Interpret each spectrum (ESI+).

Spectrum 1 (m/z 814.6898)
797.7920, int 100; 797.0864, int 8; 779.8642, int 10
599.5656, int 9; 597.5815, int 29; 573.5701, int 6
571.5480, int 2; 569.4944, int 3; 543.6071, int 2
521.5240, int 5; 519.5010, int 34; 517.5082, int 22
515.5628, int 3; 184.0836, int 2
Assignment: Ion formula C51H92NO6+; adduct and structure open. This scan alone may not settle the call. Some main peaks are unassigned, so the spectrum may be mixed. Retention 25.8 min.

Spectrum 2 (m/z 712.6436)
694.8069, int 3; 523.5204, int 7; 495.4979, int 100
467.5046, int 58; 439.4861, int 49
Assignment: Tentative composition C43H86NO6+. This scan alone may not settle the call. (p = 0.90). Retention 26.0 min.
Peaks: 439.4861 C30H63O+

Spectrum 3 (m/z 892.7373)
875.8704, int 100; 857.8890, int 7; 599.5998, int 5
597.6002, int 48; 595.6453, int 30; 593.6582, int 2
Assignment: Ion formula C57H98NO6+; adduct and structure open. This scan alone may not settle the call. Some main peaks are unassigned, so the spectrum may be mixed. Retention 26.0 min.

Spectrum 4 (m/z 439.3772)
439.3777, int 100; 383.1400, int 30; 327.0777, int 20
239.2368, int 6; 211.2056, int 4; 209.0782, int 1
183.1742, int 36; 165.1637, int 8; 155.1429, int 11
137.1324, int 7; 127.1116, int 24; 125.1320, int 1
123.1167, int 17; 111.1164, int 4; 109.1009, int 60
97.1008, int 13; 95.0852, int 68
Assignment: Tentative composition C27H51O4+. Class: Glycerolipids. (p = 0.80). Retention 26.1 min.
Peaks: 95.0852 C7H11+ | 97.1008 C7H13+ | 109.1009 C8H13+ | 111.1164 C8H15+ | 123.1167 C9H15+ | 127.1116 C8H15O+ | 137.1324 C10H17+ | 155.1429 C10H19O+ | 165.1637 C12H21+ | 183.1742 C12H23O+ | 211.2056 C14H27O+ | 239.2368 C16H31O+ | 439.3777 C27H51O4+ precursor

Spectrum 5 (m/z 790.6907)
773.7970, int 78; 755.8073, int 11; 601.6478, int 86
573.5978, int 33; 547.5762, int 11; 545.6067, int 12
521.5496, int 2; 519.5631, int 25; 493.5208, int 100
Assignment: Ion formula C49H92NO6+; adduct and structure open. This scan alone may not settle the call. Retention 26.1 min.

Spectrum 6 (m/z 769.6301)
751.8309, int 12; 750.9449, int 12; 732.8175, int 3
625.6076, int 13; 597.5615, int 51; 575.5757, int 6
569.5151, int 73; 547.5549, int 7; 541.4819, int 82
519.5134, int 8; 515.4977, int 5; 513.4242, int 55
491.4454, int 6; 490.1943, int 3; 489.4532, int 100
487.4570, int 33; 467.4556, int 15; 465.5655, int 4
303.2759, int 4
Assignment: Ion formula C47H86NaO6+; adduct and structure open. This scan alone may not settle the call. Retention 26.1 min.

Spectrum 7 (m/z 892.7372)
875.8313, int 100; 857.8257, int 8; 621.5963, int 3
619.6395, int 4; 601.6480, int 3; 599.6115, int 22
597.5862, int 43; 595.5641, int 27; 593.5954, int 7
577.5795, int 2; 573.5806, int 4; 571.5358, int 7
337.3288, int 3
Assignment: Tentative composition C57H98NO6+. Retention 26.2 min.

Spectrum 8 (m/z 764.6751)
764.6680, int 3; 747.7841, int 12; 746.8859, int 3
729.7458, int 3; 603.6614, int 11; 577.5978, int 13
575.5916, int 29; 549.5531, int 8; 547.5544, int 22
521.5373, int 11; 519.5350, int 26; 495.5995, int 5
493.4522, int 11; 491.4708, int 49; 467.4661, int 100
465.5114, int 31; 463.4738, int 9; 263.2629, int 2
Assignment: Ion formula C47H90NO6+; adduct and structure open. This scan alone may not settle the call. Retention 26.2 min.

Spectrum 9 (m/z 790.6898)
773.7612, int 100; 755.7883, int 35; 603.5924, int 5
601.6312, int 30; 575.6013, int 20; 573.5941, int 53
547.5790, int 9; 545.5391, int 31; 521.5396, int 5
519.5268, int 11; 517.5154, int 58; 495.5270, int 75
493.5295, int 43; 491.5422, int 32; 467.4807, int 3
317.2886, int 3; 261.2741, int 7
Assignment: Tentative composition C49H92NO6+. Retention 26.3 min.

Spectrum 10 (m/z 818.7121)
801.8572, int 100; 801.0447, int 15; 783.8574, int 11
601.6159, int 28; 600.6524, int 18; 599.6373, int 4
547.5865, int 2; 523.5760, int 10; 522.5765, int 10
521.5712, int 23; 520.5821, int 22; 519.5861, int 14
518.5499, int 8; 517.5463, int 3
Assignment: Tentative composition C51H94NO6+. The selected precursor is its M+2 isotope peak. Retention 26.3 min.

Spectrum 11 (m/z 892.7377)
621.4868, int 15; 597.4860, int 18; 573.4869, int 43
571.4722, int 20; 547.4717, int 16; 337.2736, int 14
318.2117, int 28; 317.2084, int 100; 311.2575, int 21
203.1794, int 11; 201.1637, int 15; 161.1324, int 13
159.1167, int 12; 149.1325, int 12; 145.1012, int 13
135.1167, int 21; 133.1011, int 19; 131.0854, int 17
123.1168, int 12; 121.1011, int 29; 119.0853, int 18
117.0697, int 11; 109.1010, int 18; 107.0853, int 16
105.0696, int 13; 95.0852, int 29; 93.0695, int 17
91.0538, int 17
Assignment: Ion formula C57H98NO6+; adduct and structure open. Class: Glycerolipids. (p = 0.91). Retention 26.3 min.
Peaks: 91.0538 C7H7+ | 93.0695 C7H9+ | 95.0852 C7H11+ | 105.0696 C8H9+ | 107.0853 C8H11+ | 109.1010 C8H13+ | 117.0697 C9H9+ | 119.0853 C9H11+ | 121.1011 C9H13+ | 123.1168 C9H15+ | 131.0854 C10H11+ | 133.1011 C10H13+ | 135.1167 C10H15+ | 145.1012 C11H13+ | 149.1325 C11H17+ | 159.1167 C12H15+ | 161.1324 C12H17+ | 201.1637 C15H21+ | 203.1794 C15H23+ | 311.2575 C19H35O3+ | 337.2736 C21H37O3+ | 547.4717 C35H63O4+ | 571.4722 C37H63O4+ | 573.4869 C37H65O4+ | 597.4860 C39H65O4+ | 621.4868 C41H65O4+

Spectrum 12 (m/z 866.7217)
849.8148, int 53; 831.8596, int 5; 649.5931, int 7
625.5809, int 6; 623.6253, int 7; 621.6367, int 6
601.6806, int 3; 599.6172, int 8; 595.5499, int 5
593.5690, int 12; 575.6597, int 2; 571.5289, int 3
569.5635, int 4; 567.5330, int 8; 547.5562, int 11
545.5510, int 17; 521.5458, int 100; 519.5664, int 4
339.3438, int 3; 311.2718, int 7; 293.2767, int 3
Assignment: Tentative composition C55H96NO6+. Retention 26.4 min.

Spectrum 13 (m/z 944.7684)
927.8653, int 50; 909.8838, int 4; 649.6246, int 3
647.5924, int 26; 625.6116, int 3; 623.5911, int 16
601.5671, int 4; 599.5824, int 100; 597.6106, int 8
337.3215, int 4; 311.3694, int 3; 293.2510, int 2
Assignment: Tentative composition C61H102NO6+. This scan alone may not settle the call. (p = 0.88). Retention 26.5 min.
Peaks: 601.5671 C44H73+

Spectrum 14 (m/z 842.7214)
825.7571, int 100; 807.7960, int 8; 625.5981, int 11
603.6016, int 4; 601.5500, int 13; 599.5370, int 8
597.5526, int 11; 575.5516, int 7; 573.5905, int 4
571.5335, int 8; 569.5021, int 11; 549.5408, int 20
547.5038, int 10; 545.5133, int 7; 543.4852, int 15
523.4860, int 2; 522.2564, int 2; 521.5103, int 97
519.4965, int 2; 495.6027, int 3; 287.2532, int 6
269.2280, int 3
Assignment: Tentative composition C53H96NO6+. Retention 26.6 min.

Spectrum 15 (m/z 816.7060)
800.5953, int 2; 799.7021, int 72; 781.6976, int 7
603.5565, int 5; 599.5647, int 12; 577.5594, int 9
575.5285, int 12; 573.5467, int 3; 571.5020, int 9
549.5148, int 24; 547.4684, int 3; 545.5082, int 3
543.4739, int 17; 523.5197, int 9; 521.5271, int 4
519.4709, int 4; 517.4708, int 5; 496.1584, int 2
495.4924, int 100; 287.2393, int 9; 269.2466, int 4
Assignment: Tentative composition C51H94NO6+. Class: Glycerolipids. (p = 0.88). Retention 26.6 min.
Peaks: 269.2466 C17H33O2+ | 495.4924 C36H63+ | 543.4739 C36H63O3+ | 575.5285 C37H69NO3+• | 599.5647 C40H73NO2+• | 603.5565 C36H75O6+ | 799.7021 C51H93NO5+•

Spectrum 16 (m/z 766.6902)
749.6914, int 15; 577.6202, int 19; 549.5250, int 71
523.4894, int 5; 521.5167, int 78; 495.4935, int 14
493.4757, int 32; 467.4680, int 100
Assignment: Tentative composition C47H92NO6+. This scan alone may not settle the call. (p = 0.75). Retention 26.6 min.
Peaks: 549.5250 C36H69O3+

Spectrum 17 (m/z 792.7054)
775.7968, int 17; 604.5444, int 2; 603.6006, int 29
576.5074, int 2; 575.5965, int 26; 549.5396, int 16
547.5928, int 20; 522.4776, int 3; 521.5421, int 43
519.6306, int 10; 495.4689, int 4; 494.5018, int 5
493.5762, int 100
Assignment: Tentative composition C49H94NO6+. Retention 26.6 min.

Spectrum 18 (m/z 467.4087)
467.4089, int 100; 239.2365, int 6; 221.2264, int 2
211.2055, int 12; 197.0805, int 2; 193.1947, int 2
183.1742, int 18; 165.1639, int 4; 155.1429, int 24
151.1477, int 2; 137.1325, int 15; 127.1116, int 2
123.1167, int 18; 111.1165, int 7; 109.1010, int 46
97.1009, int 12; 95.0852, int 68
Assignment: Tentative composition C29H55O4+. Class: Glycerolipids. (p = 0.66). Retention 26.7 min.
Peaks: 95.0852 C7H11+ | 97.1009 C7H13+ | 109.1010 C8H13+ | 111.1165 C8H15+ | 123.1167 C9H15+ | 137.1325 C10H17+ | 155.1429 C10H19O+ | 165.1639 C12H21+ | 183.1742 C12H23O+ | 211.2055 C14H27O+ | 239.2365 C16H31O+ | 467.4089 C29H55O4+ precursor

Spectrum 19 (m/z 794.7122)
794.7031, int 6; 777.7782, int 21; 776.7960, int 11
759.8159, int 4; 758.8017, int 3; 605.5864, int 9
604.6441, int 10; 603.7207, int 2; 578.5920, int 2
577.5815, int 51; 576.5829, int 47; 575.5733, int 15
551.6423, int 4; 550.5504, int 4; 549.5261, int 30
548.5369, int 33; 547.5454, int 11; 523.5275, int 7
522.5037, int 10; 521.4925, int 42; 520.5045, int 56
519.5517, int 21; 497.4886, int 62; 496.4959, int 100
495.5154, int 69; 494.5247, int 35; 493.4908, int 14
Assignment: Tentative composition C49H94NO6+. The selected precursor is its M+2 isotope peak. Retention 26.7 min.

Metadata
Instrument: LTQ Velos ETD
Method: LC-MS/MS lipidomics positive mode
Run type: pooled QC
Project: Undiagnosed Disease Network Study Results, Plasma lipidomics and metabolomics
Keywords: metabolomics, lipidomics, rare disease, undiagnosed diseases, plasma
